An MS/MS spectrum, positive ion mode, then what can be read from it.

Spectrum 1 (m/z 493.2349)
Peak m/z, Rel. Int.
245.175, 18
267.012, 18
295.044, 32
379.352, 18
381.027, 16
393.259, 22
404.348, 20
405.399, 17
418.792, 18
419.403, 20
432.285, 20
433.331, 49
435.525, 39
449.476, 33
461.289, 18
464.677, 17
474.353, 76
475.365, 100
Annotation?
Tentative composition C29H29N6O2+. Some main peaks are unassigned, so the spectrum may be mixed. RT = 6222 s Energy setting: 35.

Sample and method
Listed for the study as a whole: Petroselinum crispum, blank sample
Acquired on: LTQ-FT (Thermo Fisher Scientific)
This injection: treatment: cultivation shelf grown; tissue: root; cultivar: Paramount; organism: Petroselinum crispum
Study: LC-MS analysis of parsley
